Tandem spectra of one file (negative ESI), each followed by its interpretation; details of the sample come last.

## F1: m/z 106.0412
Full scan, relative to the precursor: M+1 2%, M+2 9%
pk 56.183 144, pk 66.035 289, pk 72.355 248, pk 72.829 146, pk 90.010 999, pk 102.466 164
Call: Ion formula C5H4N3-; adduct and structure open. Observed at 20.9 min. Collision energy 37.
Peaks:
- 66.035 C4H4N- loss of CN2
- 90.010 C4N3- loss of CH4

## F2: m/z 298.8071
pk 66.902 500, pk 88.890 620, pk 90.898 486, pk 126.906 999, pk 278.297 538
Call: Likely inorganic or metal-containing ion. Observed at 21.1 min. Collision energy 37.

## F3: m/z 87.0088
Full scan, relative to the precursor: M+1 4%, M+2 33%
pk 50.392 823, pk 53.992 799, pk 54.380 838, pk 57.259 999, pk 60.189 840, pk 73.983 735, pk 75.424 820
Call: Best ion formula, uncertain: C3H3O3-. May be an in-source fragment. Much of the strong signal is not assigned to this ion. Observed at 21.2 min. Collision energy 37.

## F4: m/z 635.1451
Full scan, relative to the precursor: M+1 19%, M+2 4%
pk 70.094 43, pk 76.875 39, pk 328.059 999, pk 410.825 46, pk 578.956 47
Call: Tentative formulas, best first: C25H31O19- (score 0.20, explains 54%). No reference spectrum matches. Observed at 21.2 min. Collision energy 37.

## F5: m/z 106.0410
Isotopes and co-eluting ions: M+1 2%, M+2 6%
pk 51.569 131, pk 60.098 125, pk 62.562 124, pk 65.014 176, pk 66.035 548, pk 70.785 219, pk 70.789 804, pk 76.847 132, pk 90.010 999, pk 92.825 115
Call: Ion formula C5H4N3-; adduct and structure open. Observed at 21.3 min. Collision energy 37.
Peaks:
- 65.014 C3HN2- loss of C2H3N
- 66.035 C4H4N- loss of CN2
- 90.010 C4N3- loss of CH4

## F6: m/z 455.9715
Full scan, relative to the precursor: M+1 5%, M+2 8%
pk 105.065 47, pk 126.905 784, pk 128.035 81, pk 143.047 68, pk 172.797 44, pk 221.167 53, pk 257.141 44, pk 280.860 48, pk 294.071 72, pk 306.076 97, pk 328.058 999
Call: Formula: undetermined. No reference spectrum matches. Observed at 21.6 min. Collision energy 37.

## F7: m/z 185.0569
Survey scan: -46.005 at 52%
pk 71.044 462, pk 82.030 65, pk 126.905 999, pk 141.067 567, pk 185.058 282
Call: Best ion formula, uncertain: C7H9N2O4-. Much of the strong signal is not assigned to this ion. Observed at 21.7 min. Collision energy 37.

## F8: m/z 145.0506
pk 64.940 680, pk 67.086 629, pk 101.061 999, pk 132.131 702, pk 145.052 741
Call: Ion formula C6H9O4-; adduct and structure open. The spectrum may be mixed. Observed at 21.8 min. Collision energy 37.

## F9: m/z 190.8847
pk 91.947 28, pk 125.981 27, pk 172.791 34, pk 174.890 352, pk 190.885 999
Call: Likely inorganic or metal-containing ion. Observed at 21.9 min. Collision energy 37.

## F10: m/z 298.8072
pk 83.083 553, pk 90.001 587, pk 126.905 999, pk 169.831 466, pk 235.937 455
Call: Likely inorganic or metal-containing ion. Observed at 22.2 min. Collision energy 37.

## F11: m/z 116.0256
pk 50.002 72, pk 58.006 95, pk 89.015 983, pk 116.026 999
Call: Likely formula C6H3N3 ([M-H]-, ion C6H2N3-). The spectrum may be mixed. Observed at 22.3 min. Collision energy 37.

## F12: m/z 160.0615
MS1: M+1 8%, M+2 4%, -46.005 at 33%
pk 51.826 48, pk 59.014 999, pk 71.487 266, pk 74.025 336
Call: Ion formula C6H10NO4-; adduct and structure open. Observed at 22.4 min. Collision energy 37.
Peaks:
- 59.014 C2H3O2-
- 74.025 C2H4NO2- loss of C4H6O2

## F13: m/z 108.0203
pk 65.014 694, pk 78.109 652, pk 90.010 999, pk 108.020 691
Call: Likely formula C4H3N3O ([M-H]-, ion C4H2N3O-). Observed at 22.6 min. Collision energy 37.
Peaks:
- 65.014 C3HN2- loss of HNCO
- 90.010 C4N3- loss of H2O
- 108.020 C4H2N3O- precursor

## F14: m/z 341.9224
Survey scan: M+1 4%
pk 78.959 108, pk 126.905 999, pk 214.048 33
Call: Likely inorganic or metal-containing ion. Observed at 22.7 min. Collision energy 37.

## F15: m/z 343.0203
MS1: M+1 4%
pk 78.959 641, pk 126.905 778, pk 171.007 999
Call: Likely inorganic or metal-containing ion. Observed at 23.0 min. Collision energy 37.

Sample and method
Species: Mus musculus
MS platform: Thermo Q Exactive Plus Orbitrap
Treatment: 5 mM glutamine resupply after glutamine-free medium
Material: primary hepatocytes
Time: 60 min after glutamine
Genotype: GLS2 knockout
This injection: chromatography: Other; HILICpak VT50 2D column (150 mm x 2.0 mm, 5 µm particle size, Shodex, Japan)
Study: GLS2KO vs WT mouse hepatocytes
